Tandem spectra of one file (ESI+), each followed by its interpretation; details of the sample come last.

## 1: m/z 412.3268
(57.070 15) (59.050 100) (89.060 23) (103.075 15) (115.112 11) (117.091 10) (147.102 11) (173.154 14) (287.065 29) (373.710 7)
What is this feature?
Ion C20H46NO7+, likely [M+NH4]+ of C20H42O7; structure open. Class: Organooxygen compounds. This scan alone may not settle the call. Retention time: 4.4 min.
Peak formulas, by exact mass: 173.154 = C10H21O2+ | 147.102 = C7H15O3+ | 117.091 = C6H13O2+ | 115.112 = C7H15O+ | 103.075 = C5H11O2+ | 89.060 = C4H9O2+ | 59.050 = C3H7O+ | 57.070 = C4H9+

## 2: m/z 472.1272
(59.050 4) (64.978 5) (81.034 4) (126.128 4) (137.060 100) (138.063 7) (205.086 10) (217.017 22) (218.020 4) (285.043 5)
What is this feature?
Tentative composition C20H26NO10S+. Retention time: 3.4 min.
Peak formulas, by exact mass: 285.043 = C12H13O6S+ | 217.017 = C8H9O5S+ | 205.086 = C12H13O3+ | 137.060 = C8H9O2+ | 81.034 = C5H5O+ | 59.050 = C3H7O+

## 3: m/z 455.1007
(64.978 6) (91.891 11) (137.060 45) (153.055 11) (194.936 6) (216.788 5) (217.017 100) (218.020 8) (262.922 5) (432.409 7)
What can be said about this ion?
Tentative composition C20H23O10S+. Retention time: 3.4 min.
Peak formulas, by exact mass: 217.017 = C8H9O5S+ | 153.055 = C8H9O3+ | 137.060 = C8H9O2+

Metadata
Organism or sample type: Homo sapiens
Instrument: Q Exactive
Material: serum
Project: U19 T1000 Serum Untargeted Metabolomics
Repository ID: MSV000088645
